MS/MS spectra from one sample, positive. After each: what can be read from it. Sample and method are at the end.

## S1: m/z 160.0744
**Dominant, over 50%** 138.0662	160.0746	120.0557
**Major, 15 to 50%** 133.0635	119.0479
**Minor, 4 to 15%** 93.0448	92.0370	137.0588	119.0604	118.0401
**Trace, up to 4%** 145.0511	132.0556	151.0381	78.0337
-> Neutral losses: HCN to 133.0635. Fragments with one fitting formula: 120.0557 C6H6N3+, 119.0604 C7H7N2+, 93.0448 C5H5N2+. No confident formula. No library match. Retention 11.9 min.

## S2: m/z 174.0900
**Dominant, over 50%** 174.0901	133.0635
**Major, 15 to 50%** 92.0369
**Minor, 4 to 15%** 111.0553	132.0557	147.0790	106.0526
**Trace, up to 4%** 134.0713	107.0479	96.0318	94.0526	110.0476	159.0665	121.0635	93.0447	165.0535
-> Fragments with one fitting formula: 134.0713 C7H8N3+, 132.0557 C7H6N3+. No confident formula. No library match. Retention 11.9 min.

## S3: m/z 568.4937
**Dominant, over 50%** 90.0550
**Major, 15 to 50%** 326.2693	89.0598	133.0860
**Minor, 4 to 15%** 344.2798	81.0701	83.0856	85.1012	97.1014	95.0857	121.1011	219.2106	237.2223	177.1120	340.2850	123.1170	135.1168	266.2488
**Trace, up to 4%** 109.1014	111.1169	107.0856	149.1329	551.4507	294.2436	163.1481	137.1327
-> Main product ions: 326.2693 C19H36NO3+, 90.0550 C3H8NO2+. Likely formula C34H65NO5 ([M+H]+, ion C34H66NO5+). Class: Carboxylic acids and derivatives. Estimated probability 0.97. Retention 11.9 min.
Candidates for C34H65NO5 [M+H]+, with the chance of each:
- COC(=O)CNC(=O)CC(CCCCCCCCCCC(C)C)OC(=O)CCCCCCCCCCCC(C)C (in silico) 0.08
- CCCCCCCCCCCCCC(CC(=O)NCC(=O)OC)OC(=O)CCCCCCCCCCCC(C)C (in silico) 0.07
- something else 0.85

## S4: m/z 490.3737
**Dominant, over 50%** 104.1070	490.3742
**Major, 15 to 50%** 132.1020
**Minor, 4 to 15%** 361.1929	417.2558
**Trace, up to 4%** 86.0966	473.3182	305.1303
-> Assigned ions: 132.1020 C6H14NO2+, 104.1070 C5H14NO+. Likely LDGCC 16:0, CCCCCCCCCCCCCCCC(=O)OCC(O)COC(OCC[N+](C)(C)C)C(=O)[O-] or a close isomer (C26H51NO7, [M+H]+). Estimated probability 0.83. Retention 11.9 min.
Candidates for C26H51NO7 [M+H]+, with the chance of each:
- LDGCC 16:0, CCCCCCCCCCCCCCCC(=O)OCC(O)COC(OCC[N+](C)(C)C)C(=O)[O-] 0.83
- something else 0.17

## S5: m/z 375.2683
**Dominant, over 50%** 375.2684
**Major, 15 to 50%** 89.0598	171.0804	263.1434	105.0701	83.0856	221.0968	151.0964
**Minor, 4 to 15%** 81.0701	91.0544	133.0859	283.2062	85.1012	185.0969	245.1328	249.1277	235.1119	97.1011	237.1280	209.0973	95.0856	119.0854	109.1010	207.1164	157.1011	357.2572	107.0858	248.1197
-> Fragments with one fitting formula: 105.0701 C8H9+, 89.0598 C4H9O2+, 83.0856 C6H11+. Possible markers: 89.0598 (polyethylene glycol unit). No confident formula. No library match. Retention 11.9 min.

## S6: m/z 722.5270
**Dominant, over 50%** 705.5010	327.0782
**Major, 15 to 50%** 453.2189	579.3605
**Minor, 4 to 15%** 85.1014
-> Neutral losses: NH3 to 705.5010. Fragments: 705.5010 C45H70O4P+, 579.3605 C36H52O4P+, 453.2189 C27H34O4P+, 327.0782 C18H16O4P+, 85.1014 C6H13+. Ion formula probably C45H73NO4P+. Estimated probability 0.51. Retention 11.9 min.
Candidates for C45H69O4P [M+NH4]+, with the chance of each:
- tris(4-nonylphenyl) phosphate, CCCCCCCCCc1ccc(OP(=O)(Oc2ccc(CCCCCCCCC)cc2)Oc2ccc(CCCCCCCCC)cc2)cc1 0.20
- tris(2-nonylphenyl) phosphate, CCCCCCCCCc1ccccc1OP(=O)(Oc1ccccc1CCCCCCCCC)Oc1ccccc1CCCCCCCCC 0.05
- (3-nonylphenyl) bis(4-nonylphenyl) phosphate, CCCCCCCCCc1ccc(OP(=O)(Oc2ccc(CCCCCCCCC)cc2)Oc2cccc(CCCCCCCCC)c2)cc1 0.03
- CC(C)CCCCCCc1ccc(OP(=O)(Oc2ccc(CCCCCCC(C)C)cc2)Oc2ccc(CCCCCCC(C)C)cc2)cc1 (in silico) 0.03
- something else 0.69

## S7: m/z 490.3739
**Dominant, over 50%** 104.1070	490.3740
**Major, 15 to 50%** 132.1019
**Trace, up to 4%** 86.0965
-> Main product ions: 132.1019 C6H14NO2+, 104.1070 C5H14NO+. Likely LDGCC 16:0, CCCCCCCCCCCCCCCC(=O)OCC(O)COC(OCC[N+](C)(C)C)C(=O)[O-] or a close isomer (C26H51NO7, [M+H]+). Estimated probability 0.84. Retention 12.0 min.
Candidates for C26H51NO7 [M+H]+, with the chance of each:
- LDGCC 16:0, CCCCCCCCCCCCCCCC(=O)OCC(O)COC(OCC[N+](C)(C)C)C(=O)[O-] 0.84
- something else 0.16

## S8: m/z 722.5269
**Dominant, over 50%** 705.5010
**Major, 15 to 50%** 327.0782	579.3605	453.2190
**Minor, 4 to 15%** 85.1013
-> Neutral losses: NH3 to 705.5010. Fragments: 705.5010 C45H70O4P+, 579.3605 C36H52O4P+, 327.0782 C18H16O4P+. Ion formula probably C45H73NO4P+. Estimated probability 0.51. Retention 12.0 min.
Candidates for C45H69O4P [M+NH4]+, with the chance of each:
- tris(4-nonylphenyl) phosphate, CCCCCCCCCc1ccc(OP(=O)(Oc2ccc(CCCCCCCCC)cc2)Oc2ccc(CCCCCCCCC)cc2)cc1 0.20
- tris(2-nonylphenyl) phosphate, CCCCCCCCCc1ccccc1OP(=O)(Oc1ccccc1CCCCCCCCC)Oc1ccccc1CCCCCCCCC 0.05
- (3-nonylphenyl) bis(4-nonylphenyl) phosphate, CCCCCCCCCc1ccc(OP(=O)(Oc2ccc(CCCCCCCCC)cc2)Oc2cccc(CCCCCCCCC)c2)cc1 0.03
- CC(C)CCCCCCc1ccc(OP(=O)(Oc2ccc(CCCCCCC(C)C)cc2)Oc2ccc(CCCCCCC(C)C)cc2)cc1 (in silico) 0.03
- something else 0.69

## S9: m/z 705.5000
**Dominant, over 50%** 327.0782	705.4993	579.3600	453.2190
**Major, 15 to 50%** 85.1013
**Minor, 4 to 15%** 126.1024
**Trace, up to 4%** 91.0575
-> Assigned ions: 579.3600 C36H52O4P+, 453.2190 C27H34O4P+, 327.0782 C18H16O4P+. Ion formula probably C45H70O4P+. Class: Organic phosphoric acids and derivatives. Estimated probability 0.67. Retention 12.0 min.
Candidates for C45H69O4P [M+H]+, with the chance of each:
- tris(2-nonylphenyl) phosphate, CCCCCCCCCc1ccccc1OP(=O)(Oc1ccccc1CCCCCCCCC)Oc1ccccc1CCCCCCCCC 0.09
- tris[2-(7-methyloctyl)phenyl] phosphate, CC(C)CCCCCCc1ccccc1OP(=O)(Oc1ccccc1CCCCCCC(C)C)Oc1ccccc1CCCCCCC(C)C 0.07
- tris(4-nonylphenyl) phosphate, CCCCCCCCCc1ccc(OP(=O)(Oc2ccc(CCCCCCCCC)cc2)Oc2ccc(CCCCCCCCC)cc2)cc1 0.07
- CCCCCCC(C)(C)c1ccc(OP(=O)(Oc2ccc(C(C)(C)CCCCCC)cc2)Oc2ccc(C(C)(C)CCCCCC)cc2)cc1 (in silico) 0.04
- something else 0.73

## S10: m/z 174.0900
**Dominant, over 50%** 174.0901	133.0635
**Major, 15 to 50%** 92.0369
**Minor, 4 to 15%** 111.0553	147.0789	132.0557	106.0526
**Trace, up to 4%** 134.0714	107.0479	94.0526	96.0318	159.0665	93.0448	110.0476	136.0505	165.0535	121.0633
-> Fragments with one fitting formula: 134.0714 C7H8N3+, 132.0557 C7H6N3+. No confident formula. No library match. Retention 12.1 min.

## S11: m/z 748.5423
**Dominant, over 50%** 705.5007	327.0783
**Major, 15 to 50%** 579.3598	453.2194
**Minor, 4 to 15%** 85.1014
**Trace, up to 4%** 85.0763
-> Fragments with one fitting formula: 85.1014 C6H13+. Tentative formulas, best first: C47H75NO4P+, score 0.13. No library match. Retention 12.1 min.

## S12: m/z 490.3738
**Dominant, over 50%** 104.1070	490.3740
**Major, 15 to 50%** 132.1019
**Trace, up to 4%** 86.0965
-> Fragments: 132.1019 C6H14NO2+, 104.1070 C5H14NO+. Likely LDGCC 16:0, CCCCCCCCCCCCCCCC(=O)OCC(O)COC(OCC[N+](C)(C)C)C(=O)[O-] or a close isomer (C26H51NO7, [M+H]+). Estimated probability 0.84. Retention 12.1 min.
Candidates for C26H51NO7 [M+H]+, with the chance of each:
- LDGCC 16:0, CCCCCCCCCCCCCCCC(=O)OCC(O)COC(OCC[N+](C)(C)C)C(=O)[O-] 0.84
- something else 0.16

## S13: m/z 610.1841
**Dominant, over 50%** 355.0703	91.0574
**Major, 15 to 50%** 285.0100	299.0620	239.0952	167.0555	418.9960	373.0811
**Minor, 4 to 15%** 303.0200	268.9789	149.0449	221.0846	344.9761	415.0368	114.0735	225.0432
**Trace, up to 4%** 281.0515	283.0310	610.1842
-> Likely siloxane background ion. Estimated probability 0.95. Retention 12.1 min.

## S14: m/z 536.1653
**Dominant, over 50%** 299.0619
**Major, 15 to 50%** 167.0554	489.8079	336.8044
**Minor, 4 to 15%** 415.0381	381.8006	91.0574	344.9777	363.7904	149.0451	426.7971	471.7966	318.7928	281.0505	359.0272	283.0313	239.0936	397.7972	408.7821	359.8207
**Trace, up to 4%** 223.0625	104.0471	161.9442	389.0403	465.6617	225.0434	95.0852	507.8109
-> Likely siloxane background ion. Estimated probability 0.95. Retention 12.1 min.

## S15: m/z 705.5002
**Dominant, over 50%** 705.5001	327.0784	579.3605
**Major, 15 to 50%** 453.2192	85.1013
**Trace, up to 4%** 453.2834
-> Main product ions: 579.3605 C36H52O4P+, 453.2192 C27H34O4P+, 327.0784 C18H16O4P+. Ion formula probably C45H70O4P+. Class: Organic phosphoric acids and derivatives. Estimated probability 0.67. Retention 12.2 min.
Candidates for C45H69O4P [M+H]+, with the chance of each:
- tris(2-nonylphenyl) phosphate, CCCCCCCCCc1ccccc1OP(=O)(Oc1ccccc1CCCCCCCCC)Oc1ccccc1CCCCCCCCC 0.09
- tris[2-(7-methyloctyl)phenyl] phosphate, CC(C)CCCCCCc1ccccc1OP(=O)(Oc1ccccc1CCCCCCC(C)C)Oc1ccccc1CCCCCCC(C)C 0.07
- tris(4-nonylphenyl) phosphate, CCCCCCCCCc1ccc(OP(=O)(Oc2ccc(CCCCCCCCC)cc2)Oc2ccc(CCCCCCCCC)cc2)cc1 0.07
- CCCCCCC(C)(C)c1ccc(OP(=O)(Oc2ccc(C(C)(C)CCCCCC)cc2)Oc2ccc(C(C)(C)CCCCCC)cc2)cc1 (in silico) 0.04
- something else 0.73

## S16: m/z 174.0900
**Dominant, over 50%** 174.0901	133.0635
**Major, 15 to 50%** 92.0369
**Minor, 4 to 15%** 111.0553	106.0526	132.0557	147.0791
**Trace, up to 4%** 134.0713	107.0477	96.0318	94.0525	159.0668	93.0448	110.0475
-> Fragments with one fitting formula: 134.0713 C7H8N3+, 132.0557 C7H6N3+. No confident formula. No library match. Retention 12.2 min.

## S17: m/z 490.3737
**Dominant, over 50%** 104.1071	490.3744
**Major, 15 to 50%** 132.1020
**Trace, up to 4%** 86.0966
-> Fragment formulas: 132.1020 C6H14NO2+, 104.1071 C5H14NO+. Likely LDGCC 16:0, CCCCCCCCCCCCCCCC(=O)OCC(O)COC(OCC[N+](C)(C)C)C(=O)[O-] or a close isomer (C26H51NO7, [M+H]+). Estimated probability 0.84. Retention 12.2 min.
Candidates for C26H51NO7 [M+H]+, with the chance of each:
- LDGCC 16:0, CCCCCCCCCCCCCCCC(=O)OCC(O)COC(OCC[N+](C)(C)C)C(=O)[O-] 0.84
- something else 0.16

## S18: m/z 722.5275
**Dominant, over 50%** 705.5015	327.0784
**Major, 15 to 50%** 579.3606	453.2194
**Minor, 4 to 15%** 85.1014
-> Neutral losses: NH3 to 705.5015. Fragments: 705.5015 C45H70O4P+, 579.3606 C36H52O4P+, 327.0784 C18H16O4P+. Ion formula probably C45H73NO4P+. Estimated probability 0.51. Retention 12.2 min.
Candidates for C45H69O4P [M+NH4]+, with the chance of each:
- tris(4-nonylphenyl) phosphate, CCCCCCCCCc1ccc(OP(=O)(Oc2ccc(CCCCCCCCC)cc2)Oc2ccc(CCCCCCCCC)cc2)cc1 0.20
- tris(2-nonylphenyl) phosphate, CCCCCCCCCc1ccccc1OP(=O)(Oc1ccccc1CCCCCCCCC)Oc1ccccc1CCCCCCCCC 0.05
- (3-nonylphenyl) bis(4-nonylphenyl) phosphate, CCCCCCCCCc1ccc(OP(=O)(Oc2ccc(CCCCCCCCC)cc2)Oc2cccc(CCCCCCCCC)c2)cc1 0.03
- CC(C)CCCCCCc1ccc(OP(=O)(Oc2ccc(CCCCCCC(C)C)cc2)Oc2ccc(CCCCCCC(C)C)cc2)cc1 (in silico) 0.03
- something else 0.69

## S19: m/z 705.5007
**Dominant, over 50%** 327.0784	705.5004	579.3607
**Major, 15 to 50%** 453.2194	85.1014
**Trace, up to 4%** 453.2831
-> Peaks explained: 579.3607 C36H52O4P+, 453.2194 C27H34O4P+, 327.0784 C18H16O4P+, 85.1014 C6H13+. Ion formula probably C45H70O4P+. Class: Organic phosphoric acids and derivatives. Estimated probability 0.67. Retention 12.3 min.
Candidates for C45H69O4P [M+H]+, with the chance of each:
- tris(2-nonylphenyl) phosphate, CCCCCCCCCc1ccccc1OP(=O)(Oc1ccccc1CCCCCCCCC)Oc1ccccc1CCCCCCCCC 0.09
- tris[2-(7-methyloctyl)phenyl] phosphate, CC(C)CCCCCCc1ccccc1OP(=O)(Oc1ccccc1CCCCCCC(C)C)Oc1ccccc1CCCCCCC(C)C 0.07
- tris(4-nonylphenyl) phosphate, CCCCCCCCCc1ccc(OP(=O)(Oc2ccc(CCCCCCCCC)cc2)Oc2ccc(CCCCCCCCC)cc2)cc1 0.07
- CCCCCCC(C)(C)c1ccc(OP(=O)(Oc2ccc(C(C)(C)CCCCCC)cc2)Oc2ccc(C(C)(C)CCCCCC)cc2)cc1 (in silico) 0.04
- something else 0.73

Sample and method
Source given for the study: environmental samples
Mass spectrometer: Q Exactive
Preparation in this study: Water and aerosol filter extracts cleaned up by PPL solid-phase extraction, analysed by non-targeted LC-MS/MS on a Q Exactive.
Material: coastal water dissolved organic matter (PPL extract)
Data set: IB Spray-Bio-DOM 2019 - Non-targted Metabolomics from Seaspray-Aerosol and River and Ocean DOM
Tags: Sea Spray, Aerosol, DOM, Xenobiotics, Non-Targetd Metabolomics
